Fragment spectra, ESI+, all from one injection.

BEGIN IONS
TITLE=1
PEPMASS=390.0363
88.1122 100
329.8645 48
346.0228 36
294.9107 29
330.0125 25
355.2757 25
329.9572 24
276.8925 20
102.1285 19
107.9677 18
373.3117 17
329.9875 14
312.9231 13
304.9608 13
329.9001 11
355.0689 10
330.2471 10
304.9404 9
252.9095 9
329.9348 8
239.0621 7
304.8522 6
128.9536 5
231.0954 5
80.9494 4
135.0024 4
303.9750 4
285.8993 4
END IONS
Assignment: Low-mass fragments fit 102.1285 C6H16N+, 88.1122 C5H14N+. It comes off at 13.3 min.

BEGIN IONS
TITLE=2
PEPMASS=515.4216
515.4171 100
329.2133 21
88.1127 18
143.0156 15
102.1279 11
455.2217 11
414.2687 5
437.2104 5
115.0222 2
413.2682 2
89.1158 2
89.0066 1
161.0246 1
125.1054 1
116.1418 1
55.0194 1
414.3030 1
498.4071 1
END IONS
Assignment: Low-mass fragments fit 102.1279 C6H16N+, 88.1127 C5H14N+. It comes off at 12.6 min.

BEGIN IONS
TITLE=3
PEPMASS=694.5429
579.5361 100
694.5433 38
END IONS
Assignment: Ion formula C37H77NO8P+; adduct and structure open. It comes off at 11.8 min.

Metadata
Organism or sample type: Rattus norvegicus
Study design: Plasma metabolomics of rats selected for high or low response to training (HRT, LRT) or high or low intrinsic running capacity (HCR, LCR). Aged rats were trained or left untrained, and young, mature and old animals were compared.
Method: RP LC-QTOF
Material: plasma
Treatment: untrained control
Sex: Male
Strain: low capacity runner (LCR)
Time: 14 week of age
Dataset: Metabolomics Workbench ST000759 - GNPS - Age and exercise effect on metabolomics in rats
